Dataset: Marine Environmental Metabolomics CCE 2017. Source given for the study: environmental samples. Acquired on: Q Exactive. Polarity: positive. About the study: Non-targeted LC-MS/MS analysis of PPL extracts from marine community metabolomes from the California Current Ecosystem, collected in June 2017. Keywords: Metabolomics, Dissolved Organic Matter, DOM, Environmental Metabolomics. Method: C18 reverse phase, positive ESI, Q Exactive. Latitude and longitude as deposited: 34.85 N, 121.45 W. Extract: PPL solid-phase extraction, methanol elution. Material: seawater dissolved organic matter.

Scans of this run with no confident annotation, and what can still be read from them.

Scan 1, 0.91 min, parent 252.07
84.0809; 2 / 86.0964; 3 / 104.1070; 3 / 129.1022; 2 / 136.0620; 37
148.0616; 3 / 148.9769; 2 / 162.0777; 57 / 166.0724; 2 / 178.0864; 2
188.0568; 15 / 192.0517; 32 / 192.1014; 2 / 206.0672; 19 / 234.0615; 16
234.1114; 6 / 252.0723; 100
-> By mass alone: 136.0620 C5H6N5+. Formula: undetermined. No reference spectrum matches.

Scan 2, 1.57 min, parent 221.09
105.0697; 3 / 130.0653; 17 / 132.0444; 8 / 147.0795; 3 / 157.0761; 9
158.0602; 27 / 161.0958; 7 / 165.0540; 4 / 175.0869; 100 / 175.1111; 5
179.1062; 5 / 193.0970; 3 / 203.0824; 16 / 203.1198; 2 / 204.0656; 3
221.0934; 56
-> Formula: undetermined. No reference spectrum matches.

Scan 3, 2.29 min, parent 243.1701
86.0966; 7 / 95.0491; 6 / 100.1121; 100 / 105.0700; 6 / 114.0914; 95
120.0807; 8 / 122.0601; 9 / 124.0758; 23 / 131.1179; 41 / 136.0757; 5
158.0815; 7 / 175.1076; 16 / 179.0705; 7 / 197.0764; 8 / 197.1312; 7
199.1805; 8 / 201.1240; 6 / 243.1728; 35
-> By mass alone: 158.0815 C7H12NO3+, 131.1179 C6H15N2O+, 124.0758 C7H10NO+, 114.0914 C6H12NO+, 105.0700 C8H9+, 100.1121 C6H14N+, 95.0491 C6H7O+, 86.0966 C5H12N+. Formula: undetermined. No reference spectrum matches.

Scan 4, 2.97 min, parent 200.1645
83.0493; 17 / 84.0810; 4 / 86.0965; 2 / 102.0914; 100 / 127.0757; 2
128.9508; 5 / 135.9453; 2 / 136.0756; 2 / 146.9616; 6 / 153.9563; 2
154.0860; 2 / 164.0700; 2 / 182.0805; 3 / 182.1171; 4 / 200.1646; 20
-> By mass alone: 102.0914 C5H12NO+, 83.0493 C5H7O+. Formula: undetermined. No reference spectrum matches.

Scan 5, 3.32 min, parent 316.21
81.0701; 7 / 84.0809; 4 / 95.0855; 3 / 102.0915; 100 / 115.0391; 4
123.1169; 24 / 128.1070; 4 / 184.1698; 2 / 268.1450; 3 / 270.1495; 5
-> By mass alone: 123.1169 C9H15+, 102.0915 C5H12NO+, 81.0701 C6H9+. Formula: undetermined. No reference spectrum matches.

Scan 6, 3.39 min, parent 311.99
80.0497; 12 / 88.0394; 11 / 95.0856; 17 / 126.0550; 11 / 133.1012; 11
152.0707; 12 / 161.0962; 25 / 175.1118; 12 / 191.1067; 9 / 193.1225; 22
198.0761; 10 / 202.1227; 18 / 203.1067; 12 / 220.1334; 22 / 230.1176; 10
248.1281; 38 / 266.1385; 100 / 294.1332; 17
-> By mass alone: 95.0856 C7H11+, 88.0394 C3H6NO2+, 80.0497 C5H6N+. Formula: undetermined. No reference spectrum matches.

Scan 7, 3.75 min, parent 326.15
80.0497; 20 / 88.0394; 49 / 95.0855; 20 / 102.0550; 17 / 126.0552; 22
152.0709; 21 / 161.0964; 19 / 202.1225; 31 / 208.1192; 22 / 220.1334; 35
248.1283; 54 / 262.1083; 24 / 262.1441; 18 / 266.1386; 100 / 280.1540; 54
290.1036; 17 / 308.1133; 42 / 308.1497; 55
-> By mass alone: 152.0709 C8H10NO2+, 126.0552 C6H8NO2+, 102.0550 C4H8NO2+, 95.0855 C7H11+, 88.0394 C3H6NO2+, 80.0497 C5H6N+. Formula: undetermined. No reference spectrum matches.

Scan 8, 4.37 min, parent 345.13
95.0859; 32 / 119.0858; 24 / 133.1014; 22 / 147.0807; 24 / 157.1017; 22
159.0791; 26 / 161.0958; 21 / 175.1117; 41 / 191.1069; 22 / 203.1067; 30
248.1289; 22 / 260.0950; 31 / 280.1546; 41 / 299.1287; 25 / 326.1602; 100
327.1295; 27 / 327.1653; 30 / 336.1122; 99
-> By mass alone: 119.0858 C9H11+, 95.0859 C7H11+. Formula: undetermined. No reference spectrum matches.

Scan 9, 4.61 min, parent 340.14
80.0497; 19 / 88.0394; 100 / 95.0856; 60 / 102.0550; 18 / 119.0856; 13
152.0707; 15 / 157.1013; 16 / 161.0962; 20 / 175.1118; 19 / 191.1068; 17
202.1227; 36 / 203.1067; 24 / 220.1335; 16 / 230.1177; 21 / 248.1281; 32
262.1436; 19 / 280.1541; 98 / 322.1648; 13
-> By mass alone: 152.0707 C8H10NO2+, 119.0856 C9H11+, 102.0550 C4H8NO2+, 95.0856 C7H11+, 88.0394 C3H6NO2+, 80.0497 C5H6N+. Formula: undetermined. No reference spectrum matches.

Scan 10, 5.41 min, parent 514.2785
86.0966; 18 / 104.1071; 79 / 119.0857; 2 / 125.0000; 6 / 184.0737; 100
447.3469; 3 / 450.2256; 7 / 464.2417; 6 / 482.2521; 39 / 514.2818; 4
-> By mass alone: 104.1071 C5H14NO+, 86.0966 C5H12N+. Formula: undetermined. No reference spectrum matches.

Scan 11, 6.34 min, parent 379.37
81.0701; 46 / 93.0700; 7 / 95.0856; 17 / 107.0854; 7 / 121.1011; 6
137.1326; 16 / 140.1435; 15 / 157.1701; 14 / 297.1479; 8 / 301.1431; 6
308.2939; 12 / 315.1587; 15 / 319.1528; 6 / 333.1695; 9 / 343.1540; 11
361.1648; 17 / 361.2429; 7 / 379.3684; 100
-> By mass alone: 157.1701 C9H21N2+, 140.1435 C9H18N+, 137.1326 C10H17+, 121.1011 C9H13+, 107.0854 C8H11+, 95.0856 C7H11+, 93.0700 C7H9+, 81.0701 C6H9+. Formula: undetermined. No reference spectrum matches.

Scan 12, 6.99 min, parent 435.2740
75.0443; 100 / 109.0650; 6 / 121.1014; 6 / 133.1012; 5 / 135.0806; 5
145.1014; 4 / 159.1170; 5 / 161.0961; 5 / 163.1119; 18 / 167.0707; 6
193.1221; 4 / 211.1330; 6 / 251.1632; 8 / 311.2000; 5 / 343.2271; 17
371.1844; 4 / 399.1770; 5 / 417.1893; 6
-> By mass alone: 167.0707 C9H11O3+, 163.1119 C11H15O+, 135.0806 C9H11O+, 121.1014 C9H13+, 109.0650 C7H9O+, 75.0443 C3H7O2+. Formula: undetermined. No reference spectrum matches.

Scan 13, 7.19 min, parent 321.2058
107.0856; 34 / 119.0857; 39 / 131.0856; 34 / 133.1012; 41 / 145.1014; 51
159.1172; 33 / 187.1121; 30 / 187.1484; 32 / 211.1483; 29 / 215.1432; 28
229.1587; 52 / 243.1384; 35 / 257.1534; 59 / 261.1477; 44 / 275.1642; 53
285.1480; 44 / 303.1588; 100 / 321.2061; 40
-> By mass alone: 159.1172 C12H15+, 131.0856 C10H11+, 119.0857 C9H11+, 107.0856 C8H11+. Formula: undetermined. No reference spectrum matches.

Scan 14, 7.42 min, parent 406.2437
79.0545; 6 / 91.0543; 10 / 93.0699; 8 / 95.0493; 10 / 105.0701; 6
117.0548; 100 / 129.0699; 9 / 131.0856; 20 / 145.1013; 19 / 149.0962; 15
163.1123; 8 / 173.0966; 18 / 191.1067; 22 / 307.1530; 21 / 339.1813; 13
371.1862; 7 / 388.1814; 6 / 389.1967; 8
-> By mass alone: 163.1123 C11H15O+, 149.0962 C10H13O+, 131.0856 C10H11+, 129.0699 C10H9+, 117.0548 C5H9O3+, 95.0493 C6H7O+, 93.0699 C7H9+, 91.0543 C7H7+. Formula: undetermined. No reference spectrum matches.

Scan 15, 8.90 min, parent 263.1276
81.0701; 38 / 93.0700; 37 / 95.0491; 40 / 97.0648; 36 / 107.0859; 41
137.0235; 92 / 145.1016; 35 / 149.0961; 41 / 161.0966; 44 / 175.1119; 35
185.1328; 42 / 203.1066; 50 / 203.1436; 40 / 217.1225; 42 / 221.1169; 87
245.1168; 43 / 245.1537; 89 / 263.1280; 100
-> By mass alone: 149.0961 C10H13O+, 107.0859 C8H11+, 97.0648 C6H9O+, 95.0491 C6H7O+, 93.0700 C7H9+, 81.0701 C6H9+. Formula: undetermined. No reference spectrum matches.

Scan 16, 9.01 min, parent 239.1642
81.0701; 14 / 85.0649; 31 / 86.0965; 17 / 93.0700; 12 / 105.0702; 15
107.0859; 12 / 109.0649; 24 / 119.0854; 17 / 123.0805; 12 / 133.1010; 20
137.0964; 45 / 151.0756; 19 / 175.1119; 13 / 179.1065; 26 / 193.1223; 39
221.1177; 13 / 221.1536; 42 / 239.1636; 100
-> By mass alone: 137.0964 C9H13O+, 119.0854 C9H11+, 109.0649 C7H9O+, 105.0702 C8H9+, 93.0700 C7H9+, 86.0965 C5H12N+, 85.0649 C5H9O+, 81.0701 C6H9+. Formula: undetermined. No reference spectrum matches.

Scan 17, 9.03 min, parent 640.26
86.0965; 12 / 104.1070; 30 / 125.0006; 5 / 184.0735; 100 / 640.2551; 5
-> By mass alone: 104.1070 C5H14NO+, 86.0965 C5H12N+. Formula: undetermined. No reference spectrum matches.

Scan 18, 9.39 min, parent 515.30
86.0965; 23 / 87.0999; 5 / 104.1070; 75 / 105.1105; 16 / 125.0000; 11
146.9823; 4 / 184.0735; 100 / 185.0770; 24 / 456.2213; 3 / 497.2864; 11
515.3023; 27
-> By mass alone: 104.1070 C5H14NO+, 86.0965 C5H12N+. Formula: undetermined. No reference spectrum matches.

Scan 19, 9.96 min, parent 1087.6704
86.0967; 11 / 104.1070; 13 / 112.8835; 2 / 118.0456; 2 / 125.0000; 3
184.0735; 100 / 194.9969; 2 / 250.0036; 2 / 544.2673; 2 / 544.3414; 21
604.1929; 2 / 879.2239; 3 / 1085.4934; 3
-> By mass alone: 104.1070 C5H14NO+, 86.0967 C5H12N+. Formula: undetermined. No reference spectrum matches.

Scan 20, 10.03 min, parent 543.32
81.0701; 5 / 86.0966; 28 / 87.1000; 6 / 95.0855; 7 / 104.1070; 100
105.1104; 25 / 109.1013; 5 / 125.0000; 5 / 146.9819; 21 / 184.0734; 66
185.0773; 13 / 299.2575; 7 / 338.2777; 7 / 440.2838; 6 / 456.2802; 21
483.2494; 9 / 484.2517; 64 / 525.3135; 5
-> By mass alone: 104.1070 C5H14NO+, 95.0855 C7H11+, 86.0966 C5H12N+, 81.0701 C6H9+. Formula: undetermined. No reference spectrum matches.

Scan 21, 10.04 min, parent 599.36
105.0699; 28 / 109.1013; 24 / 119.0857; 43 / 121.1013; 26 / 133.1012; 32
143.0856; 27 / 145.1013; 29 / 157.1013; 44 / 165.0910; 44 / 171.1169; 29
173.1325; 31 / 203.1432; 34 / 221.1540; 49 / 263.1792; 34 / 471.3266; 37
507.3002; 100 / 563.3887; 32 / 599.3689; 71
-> By mass alone: 173.1325 C13H17+, 171.1169 C13H15+, 143.0856 C11H11+, 121.1013 C9H13+, 119.0857 C9H11+, 109.1013 C8H13+, 105.0699 C8H9+. Formula: undetermined. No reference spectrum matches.

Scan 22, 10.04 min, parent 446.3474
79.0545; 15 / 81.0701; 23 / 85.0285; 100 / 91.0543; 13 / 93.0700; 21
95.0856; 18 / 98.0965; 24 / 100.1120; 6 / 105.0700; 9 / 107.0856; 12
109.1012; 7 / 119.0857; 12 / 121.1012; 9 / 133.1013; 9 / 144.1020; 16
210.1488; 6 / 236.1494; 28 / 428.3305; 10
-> By mass alone: 144.1020 C7H14NO2+, 98.0965 C6H12N+, 95.0856 C7H11+, 93.0700 C7H9+, 91.0543 C7H7+, 85.0285 C4H5O2+, 81.0701 C6H9+, 79.0545 C6H7+. Formula: undetermined. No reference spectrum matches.

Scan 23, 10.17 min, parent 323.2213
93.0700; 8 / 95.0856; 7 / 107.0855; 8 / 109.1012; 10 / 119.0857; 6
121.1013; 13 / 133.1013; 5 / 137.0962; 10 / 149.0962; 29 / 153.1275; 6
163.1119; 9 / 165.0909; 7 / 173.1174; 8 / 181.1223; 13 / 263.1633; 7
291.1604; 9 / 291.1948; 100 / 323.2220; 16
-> By mass alone: 173.1174 C9H17O3+, 163.1119 C11H15O+, 149.0962 C10H13O+, 137.0962 C9H13O+, 121.1013 C9H13+, 109.1012 C8H13+, 107.0855 C8H11+, 93.0700 C7H9+. Formula: undetermined. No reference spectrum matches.

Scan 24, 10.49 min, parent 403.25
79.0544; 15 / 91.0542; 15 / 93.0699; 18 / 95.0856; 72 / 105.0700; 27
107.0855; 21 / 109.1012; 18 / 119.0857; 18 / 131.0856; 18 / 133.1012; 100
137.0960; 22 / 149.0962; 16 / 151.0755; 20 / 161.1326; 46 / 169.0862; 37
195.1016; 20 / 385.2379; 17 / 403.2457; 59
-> By mass alone: 161.1326 C12H17+, 137.0960 C9H13O+, 131.0856 C10H11+, 119.0857 C9H11+, 107.0855 C8H11+, 105.0700 C8H9+, 95.0856 C7H11+, 93.0699 C7H9+. Formula: undetermined. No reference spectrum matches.

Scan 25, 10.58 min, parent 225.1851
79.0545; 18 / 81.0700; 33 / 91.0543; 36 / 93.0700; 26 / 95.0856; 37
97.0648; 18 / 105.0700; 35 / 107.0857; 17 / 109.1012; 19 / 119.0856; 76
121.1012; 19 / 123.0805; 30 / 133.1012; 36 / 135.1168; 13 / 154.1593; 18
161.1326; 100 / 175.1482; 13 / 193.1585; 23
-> By mass alone: 123.0805 C8H11O+, 121.1012 C9H13+, 109.1012 C8H13+, 97.0648 C6H9O+, 95.0856 C7H11+, 93.0700 C7H9+, 81.0700 C6H9+, 79.0545 C6H7+. Formula: undetermined. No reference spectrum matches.
